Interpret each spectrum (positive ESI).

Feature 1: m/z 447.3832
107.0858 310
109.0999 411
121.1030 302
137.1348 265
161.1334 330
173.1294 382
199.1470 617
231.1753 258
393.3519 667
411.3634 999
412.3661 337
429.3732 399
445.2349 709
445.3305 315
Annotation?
Ion formula C29H51O3+; adduct and structure open. Some main peaks are unassigned, so the spectrum may be mixed. It comes off at 7.6 min.

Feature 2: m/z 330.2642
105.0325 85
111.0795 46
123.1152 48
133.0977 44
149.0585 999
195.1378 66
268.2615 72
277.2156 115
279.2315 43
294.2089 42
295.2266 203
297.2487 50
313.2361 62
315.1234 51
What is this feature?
Ion formula C18H36NO4+; adduct and structure open. This scan alone may not settle the call. It comes off at 5.4 min.

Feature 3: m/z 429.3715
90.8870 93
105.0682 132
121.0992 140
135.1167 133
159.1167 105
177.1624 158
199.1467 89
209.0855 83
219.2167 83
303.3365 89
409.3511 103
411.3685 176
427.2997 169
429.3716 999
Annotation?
Best ion formula, uncertain: C29H49O2+. The call may need more than this one scan. It comes off at 8.8 min.

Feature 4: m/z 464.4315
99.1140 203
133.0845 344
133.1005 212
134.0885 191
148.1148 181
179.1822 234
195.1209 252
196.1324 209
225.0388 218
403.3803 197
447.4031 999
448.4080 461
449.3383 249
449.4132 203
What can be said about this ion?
Best ion formula, uncertain: C26H58NO5+. Some main peaks are unassigned, so the spectrum may be mixed. It comes off at 8.7 min.

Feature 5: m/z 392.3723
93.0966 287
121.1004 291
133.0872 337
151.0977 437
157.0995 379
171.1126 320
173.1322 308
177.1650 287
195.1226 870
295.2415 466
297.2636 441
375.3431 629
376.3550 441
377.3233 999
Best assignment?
Best ion formula, uncertain: C22H50NO4+. This scan alone may not settle the call. Some main peaks are unassigned, so the spectrum may be mixed. It comes off at 8.1 min.

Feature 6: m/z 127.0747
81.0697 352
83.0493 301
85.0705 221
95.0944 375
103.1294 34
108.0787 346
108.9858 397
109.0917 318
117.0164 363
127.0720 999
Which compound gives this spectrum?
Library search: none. No confident formula. Losses from the precursor: CH2O2 to 81.0697. Fragments with one fitting formula: 81.0697 C6H9+. It comes off at 1.7 min.

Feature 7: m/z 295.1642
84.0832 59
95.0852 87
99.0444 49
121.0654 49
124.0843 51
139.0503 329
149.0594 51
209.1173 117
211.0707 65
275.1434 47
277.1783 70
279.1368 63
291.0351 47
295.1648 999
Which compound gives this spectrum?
Best ion formula, uncertain: C15H23N2O4+. This scan alone may not settle the call. It comes off at 2.9 min.

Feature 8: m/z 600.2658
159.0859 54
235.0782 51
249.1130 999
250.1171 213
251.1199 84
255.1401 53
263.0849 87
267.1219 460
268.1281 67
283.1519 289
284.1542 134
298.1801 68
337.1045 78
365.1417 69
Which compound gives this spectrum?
[M+NH4]+ of C28H38O13; a weak lead is Lyoniresinol 9'-glucoside, COc1cc(C2c3c(cc(OC)c(O)c3OC)CC(CO)C2COC2OC(CO)C(O)C(O)C2O)cc(OC)c1O or something close to it. It comes off at 2.6 min.
Chance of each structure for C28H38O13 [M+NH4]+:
- Lyoniresinol 9'-glucoside, COc1cc(C2c3c(cc(OC)c(O)c3OC)CC(CO)C2COC2OC(CO)C(O)C(O)C2O)cc(OC)c1O, p=0.64
- Lyoniresinol 9-glucoside, COc1cc(C2c3c(cc(OC)c(O)c3OC)CC(COC3OC(CO)C(O)C(O)C3O)C2CO)cc(OC)c1O, p=0.09
- COc1cc(C2c3cc(OC)c(OC4OC(CO)C(O)C(O)C4O)c(OC)c3CC(CO)C2CO)cc(OC)c1O, p=0.04
- COc1cc(C2c3c(cc(OC)c(OC)c3O)CC(COC3OC(CO)C(O)C(O)C3O)C2CO)cc(O)c1OC, p=0.03
- something else, p=0.20
Fragment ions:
- 249.1130: C14H17O4+
- 263.0849: C21H11+
- 267.1219: C14H19O5+
- 298.1801: C19H24NO2+

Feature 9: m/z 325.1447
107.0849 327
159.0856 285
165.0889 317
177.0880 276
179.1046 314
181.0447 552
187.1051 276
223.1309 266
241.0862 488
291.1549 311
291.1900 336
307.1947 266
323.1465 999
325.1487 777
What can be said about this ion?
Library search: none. No confident formula. Losses from the precursor: H2S to 291.1549. Fragments with one fitting formula: 107.0849 C8H11+. It comes off at 2.8 min.

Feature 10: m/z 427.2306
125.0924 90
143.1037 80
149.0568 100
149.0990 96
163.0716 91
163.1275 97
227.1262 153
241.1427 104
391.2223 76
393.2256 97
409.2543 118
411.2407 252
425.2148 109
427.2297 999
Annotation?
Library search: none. No confident formula. It comes off at 4.6 min.

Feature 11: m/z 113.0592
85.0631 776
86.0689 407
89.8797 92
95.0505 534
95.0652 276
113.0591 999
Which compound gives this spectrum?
Ion formula C6H9O2+; adduct and structure open. This scan alone may not settle the call. It comes off at 1.0 min.

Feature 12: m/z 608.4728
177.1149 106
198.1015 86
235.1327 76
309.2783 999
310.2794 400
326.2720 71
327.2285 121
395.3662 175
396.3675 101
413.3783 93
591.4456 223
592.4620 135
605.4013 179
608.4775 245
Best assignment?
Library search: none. No confident formula. Losses from the precursor: NH3 to 591.4456. It comes off at 7.8 min.

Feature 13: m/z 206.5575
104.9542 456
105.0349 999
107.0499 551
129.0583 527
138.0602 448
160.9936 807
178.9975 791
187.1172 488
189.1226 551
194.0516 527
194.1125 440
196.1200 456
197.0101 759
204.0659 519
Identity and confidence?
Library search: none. No confident formula. It comes off at 5.6 min.

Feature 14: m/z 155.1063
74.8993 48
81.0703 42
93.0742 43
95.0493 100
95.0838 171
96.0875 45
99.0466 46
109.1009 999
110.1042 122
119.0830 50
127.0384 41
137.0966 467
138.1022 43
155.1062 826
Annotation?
Likely formula C9H14O2 ([M+H]+, ion C9H15O2+). This scan alone may not settle the call. It comes off at 4.3 min.
Chance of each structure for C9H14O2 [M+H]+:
- 4-methyl-2-propan-2-yl-2,3-dihydropyran-6-one, CC1=CC(=O)OC(C(C)C)C1, p=0.34
- 2-nonen-4-olide, CCCCCC1C=CC(=O)O1, p=0.14
- 2-butan-2-yl-2,3-dihydropyran-6-one, CCC(C)C1CC=CC(=O)O1, p=0.03
- 2-butyl-3-methyl-2H-furan-5-one, CCCCC1OC(=O)C=C1C, p=0.03
- 2-(3-methylcyclohexen-1-yl)acetic acid, CC1C=C(CC(=O)O)CCC1, p=0.03
- something else, p=0.43
Fragment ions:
- 81.0703: C6H9+ (loss of C3H6O2)
- 95.0493: C6H7O+ (loss of C3H8O)
- 109.1009: C8H13+ (loss of CH2O2)
- 137.0966: C9H13O+ (loss of H2O)
- 155.1062: precursor

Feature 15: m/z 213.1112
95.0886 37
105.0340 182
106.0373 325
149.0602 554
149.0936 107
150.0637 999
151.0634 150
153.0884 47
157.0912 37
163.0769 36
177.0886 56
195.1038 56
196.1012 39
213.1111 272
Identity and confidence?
Best ion formula, uncertain: C11H17O4+. This scan alone may not settle the call. Some main peaks are unassigned, so the spectrum may be mixed. It comes off at 3.3 min.

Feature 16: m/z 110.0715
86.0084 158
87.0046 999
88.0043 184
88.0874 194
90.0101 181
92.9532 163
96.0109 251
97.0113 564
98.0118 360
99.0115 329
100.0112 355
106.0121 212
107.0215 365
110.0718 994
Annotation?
Best ion formula, uncertain: C5H8N3+. Some main peaks are unassigned, so the spectrum may be mixed. It comes off at 10.0 min.

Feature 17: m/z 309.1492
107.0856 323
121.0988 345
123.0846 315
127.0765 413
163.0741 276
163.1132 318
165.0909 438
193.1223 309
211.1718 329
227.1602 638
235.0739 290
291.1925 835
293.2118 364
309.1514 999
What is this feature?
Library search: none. No confident formula. Losses from the precursor: H3PO4 to 211.1718. Fragments with one fitting formula: 107.0856 C8H11+. It comes off at 4.1 min.

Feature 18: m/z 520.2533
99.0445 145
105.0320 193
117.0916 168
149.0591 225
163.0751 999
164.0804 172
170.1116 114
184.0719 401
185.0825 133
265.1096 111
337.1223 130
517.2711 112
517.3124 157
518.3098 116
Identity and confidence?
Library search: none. No confident formula. Fragments with one fitting formula: 117.0916 C6H13O2+, 99.0445 C5H7O2+. It comes off at 5.7 min.

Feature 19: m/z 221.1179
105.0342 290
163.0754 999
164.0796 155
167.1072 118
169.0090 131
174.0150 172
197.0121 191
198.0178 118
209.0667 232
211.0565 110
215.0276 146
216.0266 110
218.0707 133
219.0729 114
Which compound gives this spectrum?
Ion formula C13H17O3+; adduct and structure open. Some main peaks are unassigned, so the spectrum may be mixed. It comes off at 6.2 min.

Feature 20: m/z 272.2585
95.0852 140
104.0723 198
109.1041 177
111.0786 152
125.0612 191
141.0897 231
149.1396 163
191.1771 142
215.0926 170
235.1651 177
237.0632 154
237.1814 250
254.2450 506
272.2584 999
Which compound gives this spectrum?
Best ion formula, uncertain: C16H34NO2+. Some main peaks are unassigned, so the spectrum may be mixed. It comes off at 5.0 min.

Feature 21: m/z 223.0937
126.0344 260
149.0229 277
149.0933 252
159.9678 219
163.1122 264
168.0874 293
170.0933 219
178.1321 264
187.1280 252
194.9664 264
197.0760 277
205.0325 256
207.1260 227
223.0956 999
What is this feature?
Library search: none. No confident formula. Losses from the precursor: C2H2O3 to 149.0933. It comes off at 1.0 min.

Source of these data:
Organism or sample type: Homo sapiens
Instrument: maXis
Preparation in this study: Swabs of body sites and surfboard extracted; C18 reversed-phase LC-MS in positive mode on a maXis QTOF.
This injection: material: skin swab: Naval; method: C18 reversed phase, positive mode, maXis
Title: Surferbiome Ireland
